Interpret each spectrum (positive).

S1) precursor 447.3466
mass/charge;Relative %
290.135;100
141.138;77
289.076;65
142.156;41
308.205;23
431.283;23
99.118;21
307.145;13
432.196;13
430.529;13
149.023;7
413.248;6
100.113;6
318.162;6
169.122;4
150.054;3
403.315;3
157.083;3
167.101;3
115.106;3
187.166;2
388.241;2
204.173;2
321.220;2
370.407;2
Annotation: Ion formula probably C28H47O4+. Some main peaks are unassigned, so the spectrum may be mixed. Eluted at 986 s.

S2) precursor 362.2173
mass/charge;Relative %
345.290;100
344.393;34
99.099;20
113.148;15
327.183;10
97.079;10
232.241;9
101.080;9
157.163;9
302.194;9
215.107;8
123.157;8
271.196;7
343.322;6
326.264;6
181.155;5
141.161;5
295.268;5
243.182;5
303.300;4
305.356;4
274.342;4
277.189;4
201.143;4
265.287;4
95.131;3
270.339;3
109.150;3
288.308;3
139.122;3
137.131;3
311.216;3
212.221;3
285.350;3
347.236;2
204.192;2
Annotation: The ion is C17H32NO7+. This scan alone may not settle the call. Eluted at 1050 s.

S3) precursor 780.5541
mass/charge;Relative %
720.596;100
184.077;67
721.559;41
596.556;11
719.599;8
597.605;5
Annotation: Ion formula probably C44H79NO8P+. This scan alone may not settle the call. Eluted at 1062 s.

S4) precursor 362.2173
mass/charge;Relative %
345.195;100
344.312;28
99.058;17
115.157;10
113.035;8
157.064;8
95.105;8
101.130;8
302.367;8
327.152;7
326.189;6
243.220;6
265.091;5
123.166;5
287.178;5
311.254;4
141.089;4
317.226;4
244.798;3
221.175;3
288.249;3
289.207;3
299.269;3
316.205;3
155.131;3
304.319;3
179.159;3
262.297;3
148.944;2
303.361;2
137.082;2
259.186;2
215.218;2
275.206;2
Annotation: The ion is C17H32NO7+. This scan alone may not settle the call. Eluted at 990 s.

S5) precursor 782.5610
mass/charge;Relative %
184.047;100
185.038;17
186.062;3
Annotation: Ion formula probably C44H79NO8P+. The selected precursor is its M+2 isotope peak. Eluted at 1046 s.

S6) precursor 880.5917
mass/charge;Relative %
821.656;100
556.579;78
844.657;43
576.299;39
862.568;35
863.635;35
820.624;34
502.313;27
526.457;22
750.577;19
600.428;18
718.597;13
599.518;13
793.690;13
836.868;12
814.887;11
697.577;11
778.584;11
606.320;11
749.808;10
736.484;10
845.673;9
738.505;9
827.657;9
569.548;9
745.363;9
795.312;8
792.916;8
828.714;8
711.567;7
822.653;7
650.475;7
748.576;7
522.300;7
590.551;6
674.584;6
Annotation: Ion formula probably C45H87NO13P+. This scan alone may not settle the call. Eluted at 1039 s.

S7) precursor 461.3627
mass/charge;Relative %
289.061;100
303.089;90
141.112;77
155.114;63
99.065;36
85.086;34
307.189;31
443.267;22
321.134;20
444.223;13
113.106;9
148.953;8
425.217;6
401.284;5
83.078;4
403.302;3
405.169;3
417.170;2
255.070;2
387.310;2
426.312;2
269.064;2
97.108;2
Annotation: Ion formula probably C29H49O4+. This scan alone may not settle the call. Some main peaks are unassigned, so the spectrum may be mixed. Eluted at 1008 s.

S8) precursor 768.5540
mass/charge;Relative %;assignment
184.029;100;C8H9O3P+•
709.582;57;
708.607;39;
627.585;34;
750.660;6;
751.554;6;
584.509;5;
760.245;5;
585.501;5;
725.615;3;
707.691;3;
599.595;3;
638.616;2;
Annotation: C43H79NO8P+; most likely C43H78NO8P as [M+H]+. No structure assigned. This scan alone may not settle the call. Eluted at 1075 s.

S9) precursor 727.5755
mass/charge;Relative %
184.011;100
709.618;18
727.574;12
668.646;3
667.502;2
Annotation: Formula candidates: C41H80N2O6P+ (score 0.09, explains 53%). Eluted at 1013 s.

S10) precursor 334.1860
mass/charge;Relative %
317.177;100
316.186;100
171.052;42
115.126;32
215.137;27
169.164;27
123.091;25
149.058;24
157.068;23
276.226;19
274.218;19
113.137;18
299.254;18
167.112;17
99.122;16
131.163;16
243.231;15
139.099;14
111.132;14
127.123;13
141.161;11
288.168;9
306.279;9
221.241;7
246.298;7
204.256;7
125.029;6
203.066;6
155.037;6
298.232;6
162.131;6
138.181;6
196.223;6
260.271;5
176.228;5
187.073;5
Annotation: Low-mass fragments fit 127.123 C7H15N2+, 123.091 C7H11N2+. Eluted at 1005 s.

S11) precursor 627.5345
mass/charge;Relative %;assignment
341.306;100;C21H41O3+
95.085;39;C7H11+
627.536;32;C41H71O4+ precursor
119.086;29;C9H11+
91.054;23;C7H7+
133.101;21;C10H13+
105.070;21;C8H9+
203.180;21;C15H23+
109.101;20;C8H13+
93.070;17;C7H9+
123.117;14;C9H15+
97.101;11;C7H13+
131.086;11;C10H11+
121.101;11;C9H13+
107.085;10;C8H11+
147.117;10;C11H15+
395.316;10;C24H43O4+
117.070;8;C9H9+
145.101;8;C11H13+
171.117;7;C13H15+
111.117;7;C8H15+
269.227;6;C20H29+
161.133;6;C12H17+
137.133;6;C10H17+
135.117;6;C10H15+
157.101;6;C12H13+
267.269;5;C18H35O+
123.080;5;C8H11O+
175.148;5;C13H19+
159.117;5;C12H15+
129.070;5;C10H9+
143.086;4;C11H11+
97.065;4;
185.132;4;
173.133;4;
285.278;3;
Annotation: Ion formula probably C41H71O4+. Eluted at 1036 s.

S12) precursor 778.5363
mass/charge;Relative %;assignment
595.470;100;
146.982;87;C2H5NaO4P+
573.488;46;
719.463;25;C39H69NaO8P+ loss of C3H9N
778.536;8;C42H78NNaO8P+ precursor
465.238;6;C23H39NaO6P+
184.074;3;
439.222;2;
237.222;2;
Annotation: Ion formula probably C42H78NNaO8P+. Class: Glycerophospholipids. Eluted at 1032 s.

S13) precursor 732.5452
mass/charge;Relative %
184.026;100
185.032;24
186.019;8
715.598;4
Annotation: Ion formula probably C40H77NO8P+. The selected precursor is its M+2 isotope peak. Eluted at 1016 s.

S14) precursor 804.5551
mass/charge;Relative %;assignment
184.036;100;C8H8O5+•
744.589;18;
745.568;8;
787.743;5;
786.779;3;
743.643;3;
620.668;2;
Annotation: Ion formula probably C46H79NO8P+. Class: Glycerophospholipids. This scan alone may not settle the call. Eluted at 1034 s.

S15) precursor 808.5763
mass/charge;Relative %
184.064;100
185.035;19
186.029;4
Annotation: Ion formula probably C46H81NO8P+. The selected precursor is its M+2 isotope peak. Eluted at 1052 s.

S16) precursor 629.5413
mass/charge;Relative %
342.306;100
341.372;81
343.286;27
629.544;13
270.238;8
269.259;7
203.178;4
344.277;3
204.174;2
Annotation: Ion formula probably C41H71O4+. The selected precursor is its M+2 isotope peak. Eluted at 1023 s.

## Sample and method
Sample origin: Homo sapiens
Acquired on: LTQ Velos ETD
Study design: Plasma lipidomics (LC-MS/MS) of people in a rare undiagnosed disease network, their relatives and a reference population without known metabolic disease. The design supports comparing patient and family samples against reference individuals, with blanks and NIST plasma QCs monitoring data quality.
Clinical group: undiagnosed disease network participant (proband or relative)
Material: blood plasma
Method: LC-MS/MS lipidomics positive mode
Title: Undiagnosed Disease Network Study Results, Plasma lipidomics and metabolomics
